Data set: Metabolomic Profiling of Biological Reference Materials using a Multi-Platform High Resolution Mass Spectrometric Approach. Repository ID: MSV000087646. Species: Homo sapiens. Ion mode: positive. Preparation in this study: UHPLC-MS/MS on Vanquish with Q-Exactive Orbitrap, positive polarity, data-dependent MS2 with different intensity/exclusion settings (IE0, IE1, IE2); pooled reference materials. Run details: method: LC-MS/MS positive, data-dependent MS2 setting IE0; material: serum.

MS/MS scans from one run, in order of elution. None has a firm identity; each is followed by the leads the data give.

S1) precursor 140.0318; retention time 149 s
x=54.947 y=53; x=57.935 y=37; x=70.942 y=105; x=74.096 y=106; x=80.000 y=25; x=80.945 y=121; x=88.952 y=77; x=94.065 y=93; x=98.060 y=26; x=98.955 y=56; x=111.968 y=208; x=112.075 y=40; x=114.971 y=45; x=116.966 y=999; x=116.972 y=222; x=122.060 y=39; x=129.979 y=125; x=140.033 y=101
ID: Best ion formula, uncertain: C4H7NNaO3+. This ion alone may not settle the call. Much of the strong signal is not assigned to this ion.

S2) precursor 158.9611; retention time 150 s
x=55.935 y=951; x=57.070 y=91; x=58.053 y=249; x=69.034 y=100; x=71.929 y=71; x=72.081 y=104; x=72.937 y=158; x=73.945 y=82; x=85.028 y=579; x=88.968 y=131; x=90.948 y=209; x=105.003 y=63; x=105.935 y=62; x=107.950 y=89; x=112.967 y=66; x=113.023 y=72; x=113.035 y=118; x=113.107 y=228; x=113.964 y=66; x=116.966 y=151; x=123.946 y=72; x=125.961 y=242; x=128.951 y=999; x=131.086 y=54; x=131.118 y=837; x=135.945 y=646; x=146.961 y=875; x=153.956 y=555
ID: Reads as inorganic or metal-containing ion. Confidence 0.80.

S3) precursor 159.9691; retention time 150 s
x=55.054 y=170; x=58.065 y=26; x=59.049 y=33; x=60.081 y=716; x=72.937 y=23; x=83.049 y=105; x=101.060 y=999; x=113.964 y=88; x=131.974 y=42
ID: Likely iron adduct ion: FeC3H6NO3+. This scan alone may not settle the call. Confidence 0.95.

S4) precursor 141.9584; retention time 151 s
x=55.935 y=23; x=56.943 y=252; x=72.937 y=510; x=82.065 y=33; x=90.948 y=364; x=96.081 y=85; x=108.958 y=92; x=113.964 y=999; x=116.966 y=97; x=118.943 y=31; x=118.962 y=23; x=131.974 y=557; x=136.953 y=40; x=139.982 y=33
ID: Reads as inorganic or metal-containing ion. Confidence 0.80.

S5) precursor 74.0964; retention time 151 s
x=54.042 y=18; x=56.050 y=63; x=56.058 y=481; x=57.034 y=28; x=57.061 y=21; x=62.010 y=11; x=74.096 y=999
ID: Composition C4H12N+; not identified further.

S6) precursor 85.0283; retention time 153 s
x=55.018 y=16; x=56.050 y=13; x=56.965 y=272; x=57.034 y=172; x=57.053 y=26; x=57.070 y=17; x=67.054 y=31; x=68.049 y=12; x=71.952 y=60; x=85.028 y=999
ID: C4H5O2+; most likely C4H4O2 as [M+H]+. No structure assigned.

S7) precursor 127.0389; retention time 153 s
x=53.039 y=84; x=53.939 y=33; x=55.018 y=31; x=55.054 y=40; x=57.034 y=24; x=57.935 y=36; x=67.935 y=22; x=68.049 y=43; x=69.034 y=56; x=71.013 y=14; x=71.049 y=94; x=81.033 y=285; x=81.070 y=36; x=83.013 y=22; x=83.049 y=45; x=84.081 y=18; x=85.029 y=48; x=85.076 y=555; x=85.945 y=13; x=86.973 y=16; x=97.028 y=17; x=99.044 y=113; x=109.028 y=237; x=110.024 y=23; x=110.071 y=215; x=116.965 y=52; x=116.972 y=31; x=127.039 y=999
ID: Composition C6H7O3+; not identified further. Confidence 0.95.

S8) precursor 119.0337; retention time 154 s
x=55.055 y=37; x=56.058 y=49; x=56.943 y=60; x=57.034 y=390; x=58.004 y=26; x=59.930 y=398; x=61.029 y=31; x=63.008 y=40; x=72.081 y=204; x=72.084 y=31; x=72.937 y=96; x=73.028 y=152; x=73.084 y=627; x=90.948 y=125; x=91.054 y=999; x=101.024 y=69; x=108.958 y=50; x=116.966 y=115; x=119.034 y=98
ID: C4H7O4+; most likely C4H6O4 as [M+H]+. No structure assigned. Much of the strong signal is not assigned to this ion.

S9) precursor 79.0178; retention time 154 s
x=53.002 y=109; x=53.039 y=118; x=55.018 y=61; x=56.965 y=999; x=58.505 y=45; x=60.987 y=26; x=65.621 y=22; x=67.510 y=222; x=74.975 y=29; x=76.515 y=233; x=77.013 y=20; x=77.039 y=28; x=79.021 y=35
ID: Composition C5H3O+; not identified further. May be an in-source fragment. Much of the strong signal is not assigned to this ion.

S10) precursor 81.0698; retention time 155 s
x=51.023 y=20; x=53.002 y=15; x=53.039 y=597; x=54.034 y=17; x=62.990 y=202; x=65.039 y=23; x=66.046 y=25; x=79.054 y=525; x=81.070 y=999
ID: Composition C6H9+; not identified further.

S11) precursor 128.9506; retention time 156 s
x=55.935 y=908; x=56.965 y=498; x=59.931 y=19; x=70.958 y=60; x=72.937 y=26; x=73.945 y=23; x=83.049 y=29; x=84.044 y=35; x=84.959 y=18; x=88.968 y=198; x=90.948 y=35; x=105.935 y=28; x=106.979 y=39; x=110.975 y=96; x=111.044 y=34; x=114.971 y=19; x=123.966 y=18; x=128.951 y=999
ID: Reads as inorganic or metal-containing ion. Confidence 0.80.

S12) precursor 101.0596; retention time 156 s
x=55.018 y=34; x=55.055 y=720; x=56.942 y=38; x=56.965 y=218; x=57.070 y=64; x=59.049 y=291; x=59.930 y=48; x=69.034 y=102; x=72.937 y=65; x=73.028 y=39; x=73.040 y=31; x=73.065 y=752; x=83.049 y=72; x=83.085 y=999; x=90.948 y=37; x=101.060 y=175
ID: C5H9O2+; most likely C5H8O2 as [M+H]+. No structure assigned. Confidence 0.99.
Candidates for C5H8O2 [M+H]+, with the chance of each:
- Methyl methacrylate, C=C(C)C(=O)OC: 26%
- Tiglic acid, CC=C(C)C(=O)O: 5%
- none of these: 69%

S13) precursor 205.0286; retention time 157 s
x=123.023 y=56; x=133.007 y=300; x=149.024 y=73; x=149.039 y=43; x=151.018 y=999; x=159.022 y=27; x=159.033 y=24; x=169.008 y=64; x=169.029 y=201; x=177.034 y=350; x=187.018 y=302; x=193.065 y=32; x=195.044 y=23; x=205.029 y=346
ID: Precursor loses H2O to 187.018, CO to 177.034.

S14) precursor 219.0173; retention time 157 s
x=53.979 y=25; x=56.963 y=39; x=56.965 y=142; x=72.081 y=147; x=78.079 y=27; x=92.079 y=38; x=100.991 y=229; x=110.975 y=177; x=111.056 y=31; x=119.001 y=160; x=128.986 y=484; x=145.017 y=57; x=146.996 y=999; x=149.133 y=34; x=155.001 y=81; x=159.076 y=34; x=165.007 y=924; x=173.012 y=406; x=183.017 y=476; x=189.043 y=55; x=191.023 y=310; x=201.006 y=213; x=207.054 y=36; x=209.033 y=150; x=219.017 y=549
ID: Likely calcium adduct ion: CaC6H11O6+. Confidence 0.89.

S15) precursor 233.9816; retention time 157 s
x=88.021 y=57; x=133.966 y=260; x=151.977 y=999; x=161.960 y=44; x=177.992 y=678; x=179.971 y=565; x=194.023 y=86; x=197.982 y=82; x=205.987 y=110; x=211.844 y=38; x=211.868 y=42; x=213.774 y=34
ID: Reads as inorganic or metal-containing ion. Confidence 0.80.

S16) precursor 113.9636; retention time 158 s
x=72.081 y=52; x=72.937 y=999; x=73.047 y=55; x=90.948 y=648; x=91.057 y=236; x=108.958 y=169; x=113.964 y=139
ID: Likely iron adduct ion: FeC2H4NO+. Confidence 0.97.

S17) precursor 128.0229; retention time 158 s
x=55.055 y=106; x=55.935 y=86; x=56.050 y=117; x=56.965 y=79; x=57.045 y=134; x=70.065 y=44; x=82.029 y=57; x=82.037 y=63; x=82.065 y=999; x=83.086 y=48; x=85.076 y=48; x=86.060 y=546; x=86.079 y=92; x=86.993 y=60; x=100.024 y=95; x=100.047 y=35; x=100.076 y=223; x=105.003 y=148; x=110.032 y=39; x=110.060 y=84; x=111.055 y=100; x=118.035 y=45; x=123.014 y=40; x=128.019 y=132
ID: By mass alone: 82.029 C4H4NO+.

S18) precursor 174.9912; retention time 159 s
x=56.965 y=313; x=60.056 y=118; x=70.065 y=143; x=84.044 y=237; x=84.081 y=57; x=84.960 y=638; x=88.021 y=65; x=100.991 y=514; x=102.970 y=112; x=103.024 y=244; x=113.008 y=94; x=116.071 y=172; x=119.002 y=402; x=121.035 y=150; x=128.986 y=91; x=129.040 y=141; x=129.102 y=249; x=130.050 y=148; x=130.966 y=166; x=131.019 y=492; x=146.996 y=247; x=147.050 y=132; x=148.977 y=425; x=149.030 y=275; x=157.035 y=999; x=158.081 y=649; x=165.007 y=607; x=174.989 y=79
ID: Likely calcium adduct ion: CaC4H7O5+. Confidence 0.50.

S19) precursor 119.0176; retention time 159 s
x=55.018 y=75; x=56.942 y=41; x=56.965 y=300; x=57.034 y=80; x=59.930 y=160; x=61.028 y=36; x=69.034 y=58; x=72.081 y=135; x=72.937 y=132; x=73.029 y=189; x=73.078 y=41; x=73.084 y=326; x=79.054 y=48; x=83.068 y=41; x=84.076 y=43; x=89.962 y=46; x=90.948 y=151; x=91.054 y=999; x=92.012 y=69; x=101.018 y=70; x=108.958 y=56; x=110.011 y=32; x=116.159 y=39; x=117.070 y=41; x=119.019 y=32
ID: By mass alone: 73.029 C3H5O2+, 69.034 C4H5O+, 57.034 C3H5O+, 55.018 C3H3O+.
